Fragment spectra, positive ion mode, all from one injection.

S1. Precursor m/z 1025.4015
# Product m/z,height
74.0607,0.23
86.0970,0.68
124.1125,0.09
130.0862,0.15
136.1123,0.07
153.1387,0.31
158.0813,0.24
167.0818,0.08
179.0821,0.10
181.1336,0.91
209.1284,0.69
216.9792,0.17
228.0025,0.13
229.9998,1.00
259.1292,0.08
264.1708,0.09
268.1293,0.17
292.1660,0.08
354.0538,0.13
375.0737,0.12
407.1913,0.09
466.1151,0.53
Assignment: Small ions: 158.0813 C7H12NO3+, 153.1387 C9H17N2+, 86.0970 C5H12N+. It comes off at 7.9 min.

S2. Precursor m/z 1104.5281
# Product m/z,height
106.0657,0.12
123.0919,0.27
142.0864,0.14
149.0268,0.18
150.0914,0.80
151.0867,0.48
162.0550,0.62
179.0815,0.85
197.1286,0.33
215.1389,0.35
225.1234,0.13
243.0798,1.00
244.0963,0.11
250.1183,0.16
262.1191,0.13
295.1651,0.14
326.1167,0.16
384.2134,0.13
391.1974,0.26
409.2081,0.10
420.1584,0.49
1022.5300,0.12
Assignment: Small ions: 151.0867 C8H11N2O+, 150.0914 C9H12NO+, 123.0919 C7H11N2+. It comes off at 7.9 min.

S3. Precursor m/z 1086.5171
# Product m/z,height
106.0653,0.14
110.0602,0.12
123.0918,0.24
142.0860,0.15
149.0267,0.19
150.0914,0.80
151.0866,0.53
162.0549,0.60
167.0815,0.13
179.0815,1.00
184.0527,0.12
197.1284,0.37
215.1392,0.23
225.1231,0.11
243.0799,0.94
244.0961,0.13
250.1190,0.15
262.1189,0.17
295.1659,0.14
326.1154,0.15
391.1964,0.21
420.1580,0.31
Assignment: Small ions: 151.0866 C8H11N2O+, 150.0914 C9H12NO+, 123.0918 C7H11N2+. It comes off at 7.9 min.

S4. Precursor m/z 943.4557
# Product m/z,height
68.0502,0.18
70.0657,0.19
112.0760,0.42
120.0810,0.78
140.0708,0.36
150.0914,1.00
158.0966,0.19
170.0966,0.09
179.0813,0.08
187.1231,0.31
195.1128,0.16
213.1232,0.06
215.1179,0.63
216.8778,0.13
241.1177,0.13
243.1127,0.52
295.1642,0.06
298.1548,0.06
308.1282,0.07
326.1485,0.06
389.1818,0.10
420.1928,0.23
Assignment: Small ions: 150.0914 C9H12NO+, 120.0810 C8H10N+, 112.0760 C6H10NO+. It comes off at 7.8 min.

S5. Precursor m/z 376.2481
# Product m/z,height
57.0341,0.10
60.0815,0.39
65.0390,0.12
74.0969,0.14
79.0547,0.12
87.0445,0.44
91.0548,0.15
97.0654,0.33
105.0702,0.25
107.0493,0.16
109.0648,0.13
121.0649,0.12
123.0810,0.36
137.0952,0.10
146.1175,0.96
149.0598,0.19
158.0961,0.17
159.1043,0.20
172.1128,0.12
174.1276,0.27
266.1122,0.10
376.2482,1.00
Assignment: Ion C22H34NO4+, likely [M]+ of C22H34NO4; structure open. It comes off at 7.7 min.

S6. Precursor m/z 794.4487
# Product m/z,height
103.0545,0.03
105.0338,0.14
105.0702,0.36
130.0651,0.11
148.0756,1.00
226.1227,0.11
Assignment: Small ions: 148.0756 C9H10NO+, 130.0651 C9H8N+, 105.0702 C8H9+. It comes off at 7.9 min.

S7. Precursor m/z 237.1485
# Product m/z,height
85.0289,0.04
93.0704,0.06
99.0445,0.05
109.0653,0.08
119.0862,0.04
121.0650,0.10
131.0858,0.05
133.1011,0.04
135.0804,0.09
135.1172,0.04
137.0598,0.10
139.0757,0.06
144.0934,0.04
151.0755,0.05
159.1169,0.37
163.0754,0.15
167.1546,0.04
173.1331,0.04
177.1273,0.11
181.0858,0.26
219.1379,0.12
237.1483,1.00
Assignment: Mass differences fit H2O to 219.1379, C4H8 to 181.0858, C2H4O2 to 177.1273, CH2O2 + H2O to 173.1331. Ion C14H21O3+, likely [M+H]+ of C14H20O3; structure open. It comes off at 7.7 min.

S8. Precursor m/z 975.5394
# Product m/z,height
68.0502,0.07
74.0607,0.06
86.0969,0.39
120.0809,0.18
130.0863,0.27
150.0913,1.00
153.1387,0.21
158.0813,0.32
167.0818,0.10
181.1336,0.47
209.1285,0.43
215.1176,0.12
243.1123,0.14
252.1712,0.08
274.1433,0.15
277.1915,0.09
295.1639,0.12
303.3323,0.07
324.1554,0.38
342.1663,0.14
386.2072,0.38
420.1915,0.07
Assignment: Small ions: 158.0813 C7H12NO3+, 150.0913 C9H12NO+, 86.0969 C5H12N+. It comes off at 7.9 min.

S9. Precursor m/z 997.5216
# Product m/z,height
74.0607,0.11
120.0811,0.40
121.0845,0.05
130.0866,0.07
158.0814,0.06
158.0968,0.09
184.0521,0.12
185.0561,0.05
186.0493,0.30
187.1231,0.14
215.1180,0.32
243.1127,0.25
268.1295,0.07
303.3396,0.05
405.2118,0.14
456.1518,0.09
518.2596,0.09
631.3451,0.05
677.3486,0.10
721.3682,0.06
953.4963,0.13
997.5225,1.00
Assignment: Small ions: 158.0968 C11H12N+, 120.0811 C8H10N+, 74.0607 C3H8NO+. It comes off at 7.9 min.

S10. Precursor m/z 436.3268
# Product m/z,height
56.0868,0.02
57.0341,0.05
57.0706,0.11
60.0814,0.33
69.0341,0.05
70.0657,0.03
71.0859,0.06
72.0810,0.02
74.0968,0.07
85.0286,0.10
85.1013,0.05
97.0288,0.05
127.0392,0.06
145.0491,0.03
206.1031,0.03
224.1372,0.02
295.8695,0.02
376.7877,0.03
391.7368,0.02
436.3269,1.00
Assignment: Tentative composition C22H46NO7+. It comes off at 7.8 min.

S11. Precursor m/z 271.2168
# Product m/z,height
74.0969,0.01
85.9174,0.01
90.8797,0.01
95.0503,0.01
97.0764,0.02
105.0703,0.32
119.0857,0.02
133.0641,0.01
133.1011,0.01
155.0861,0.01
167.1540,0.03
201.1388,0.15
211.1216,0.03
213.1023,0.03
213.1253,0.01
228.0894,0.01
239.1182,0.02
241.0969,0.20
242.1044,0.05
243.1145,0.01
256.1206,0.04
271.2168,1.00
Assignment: The ion is C18H27N2+. A better scan would help confirm this. It comes off at 7.7 min.

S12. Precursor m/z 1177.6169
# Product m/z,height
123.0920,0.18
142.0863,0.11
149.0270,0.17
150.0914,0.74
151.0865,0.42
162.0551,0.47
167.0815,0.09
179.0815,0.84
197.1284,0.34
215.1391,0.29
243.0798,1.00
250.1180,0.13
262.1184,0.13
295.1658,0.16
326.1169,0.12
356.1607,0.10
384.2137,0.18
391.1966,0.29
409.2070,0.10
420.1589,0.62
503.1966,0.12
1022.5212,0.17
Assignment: Small ions: 150.0914 C9H12NO+, 142.0863 C7H12NO2+, 123.0920 C7H11N2+. It comes off at 7.9 min.

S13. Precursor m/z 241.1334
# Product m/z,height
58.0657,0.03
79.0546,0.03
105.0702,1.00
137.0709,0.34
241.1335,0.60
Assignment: Fragments: 137.0709 C7H9N2O+, 105.0702 C8H9+. [M+H]+ of C15H16N2O; probably Benmoxin, CC(NNC(=O)c1ccccc1)c1ccccc1 or a near isomer. It comes off at 7.7 min.
Structure candidates for C15H16N2O [M+H]+, most likely first: Benmoxin, CC(NNC(=O)c1ccccc1)c1ccccc1: 0.32; not listed: 0.68

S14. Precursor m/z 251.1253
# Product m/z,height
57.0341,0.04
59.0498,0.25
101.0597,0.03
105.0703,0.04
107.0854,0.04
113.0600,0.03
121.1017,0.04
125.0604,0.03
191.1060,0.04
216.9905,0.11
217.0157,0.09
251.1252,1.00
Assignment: Tentative composition C12H20NaO4+. The call may need more than this one scan. It comes off at 7.8 min.

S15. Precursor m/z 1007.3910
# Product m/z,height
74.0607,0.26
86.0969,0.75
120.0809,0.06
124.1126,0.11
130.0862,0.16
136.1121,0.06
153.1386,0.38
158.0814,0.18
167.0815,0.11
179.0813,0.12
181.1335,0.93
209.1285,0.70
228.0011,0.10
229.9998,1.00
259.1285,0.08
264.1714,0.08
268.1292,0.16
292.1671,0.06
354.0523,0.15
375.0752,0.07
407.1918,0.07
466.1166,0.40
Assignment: Small ions: 153.1386 C9H17N2+, 86.0969 C5H12N+, 74.0607 C3H8NO+. It comes off at 7.9 min.

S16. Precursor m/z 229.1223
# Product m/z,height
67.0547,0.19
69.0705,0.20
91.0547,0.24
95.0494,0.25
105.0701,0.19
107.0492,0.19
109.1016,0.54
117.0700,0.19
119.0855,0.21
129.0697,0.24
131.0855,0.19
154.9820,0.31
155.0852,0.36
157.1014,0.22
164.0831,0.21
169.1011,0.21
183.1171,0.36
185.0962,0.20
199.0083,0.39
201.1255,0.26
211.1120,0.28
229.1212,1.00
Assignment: Mass differences fit H2O to 211.1120, CH2O2 to 183.1171, C2H4O2 to 169.1011. Small ions: 109.1016 C8H13+, 95.0494 C6H7O+, 91.0547 C7H7+. It comes off at 7.7 min.

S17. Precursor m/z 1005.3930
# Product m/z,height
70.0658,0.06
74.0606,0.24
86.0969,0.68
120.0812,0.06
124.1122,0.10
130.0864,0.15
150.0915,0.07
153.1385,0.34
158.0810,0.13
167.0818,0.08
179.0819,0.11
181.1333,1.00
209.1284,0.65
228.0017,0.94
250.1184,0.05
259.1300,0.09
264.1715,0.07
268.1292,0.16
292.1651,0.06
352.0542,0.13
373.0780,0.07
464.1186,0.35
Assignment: Small ions: 130.0864 C6H12NO2+, 86.0969 C5H12N+, 74.0606 C3H8NO+. It comes off at 7.8 min.

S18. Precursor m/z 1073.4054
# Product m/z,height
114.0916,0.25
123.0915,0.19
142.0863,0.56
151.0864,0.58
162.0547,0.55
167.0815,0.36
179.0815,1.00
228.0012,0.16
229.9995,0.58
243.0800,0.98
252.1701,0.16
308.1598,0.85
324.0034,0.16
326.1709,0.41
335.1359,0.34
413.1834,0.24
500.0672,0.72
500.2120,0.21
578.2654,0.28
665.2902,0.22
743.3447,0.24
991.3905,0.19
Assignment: Small ions: 167.0815 C8H11N2O2+, 142.0863 C7H12NO2+, 114.0916 C6H12NO+. It comes off at 7.8 min.

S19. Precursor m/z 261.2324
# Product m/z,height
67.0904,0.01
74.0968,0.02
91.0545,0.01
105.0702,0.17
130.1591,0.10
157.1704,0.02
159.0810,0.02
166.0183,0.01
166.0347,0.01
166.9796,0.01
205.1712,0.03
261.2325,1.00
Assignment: Mass differences fit C4H8 to 205.1712. Peaks explained: 205.1712 C13H21N2+, 130.1591 C8H20N+, 105.0702 C8H9+. Ion C17H29N2+, likely [M+H]+ of C17H28N2; structure open. It comes off at 7.8 min.

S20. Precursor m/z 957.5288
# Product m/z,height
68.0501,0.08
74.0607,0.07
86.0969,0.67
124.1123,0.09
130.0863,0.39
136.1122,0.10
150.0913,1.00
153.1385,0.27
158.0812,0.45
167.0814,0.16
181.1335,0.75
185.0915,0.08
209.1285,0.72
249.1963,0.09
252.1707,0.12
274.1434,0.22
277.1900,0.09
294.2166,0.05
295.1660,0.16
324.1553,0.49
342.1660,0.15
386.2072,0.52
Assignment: Small ions: 158.0812 C7H12NO3+, 150.0913 C9H12NO+, 86.0969 C5H12N+. It comes off at 7.9 min.

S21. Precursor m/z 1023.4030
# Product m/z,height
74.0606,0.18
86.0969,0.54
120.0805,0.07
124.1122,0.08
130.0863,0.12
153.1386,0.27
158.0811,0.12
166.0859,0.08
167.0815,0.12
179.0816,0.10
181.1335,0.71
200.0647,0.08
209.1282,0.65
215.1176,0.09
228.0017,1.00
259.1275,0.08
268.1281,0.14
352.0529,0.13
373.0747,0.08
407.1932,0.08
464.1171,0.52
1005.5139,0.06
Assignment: Small ions: 153.1386 C9H17N2+, 86.0969 C5H12N+, 74.0606 C3H8NO+. It comes off at 7.9 min.

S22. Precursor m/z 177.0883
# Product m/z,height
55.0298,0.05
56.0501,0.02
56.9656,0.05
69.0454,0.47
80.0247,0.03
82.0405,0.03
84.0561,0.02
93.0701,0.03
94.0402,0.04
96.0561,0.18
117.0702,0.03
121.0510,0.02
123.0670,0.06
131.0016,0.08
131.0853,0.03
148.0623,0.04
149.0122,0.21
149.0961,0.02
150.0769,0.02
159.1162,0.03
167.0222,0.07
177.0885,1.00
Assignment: Assigned ions: 148.0623 C6H6N5+, 123.0670 C5H7N4+, 96.0561 C4H6N3+, 94.0402 C4H4N3+, 69.0454 C3H5N2+, 55.0298 C2H3N2+. Tentative composition C7H9N6+. It comes off at 7.9 min.

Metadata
Species: Rivularia sp.
Instrument: Q Exactive HF
Study design: Method validation of native metabolomics, where chymotrypsin is infused post-column to detect protein-small molecule binding. Runs include a cyanobacterial crude extract, blanks, QC and standards or purified compounds tested for binding.
Material: cyanobacterial biofilm crude extract
Dataset: Native Metabolomics - Chymotrypsin Binding Validation Experiments
MassIVE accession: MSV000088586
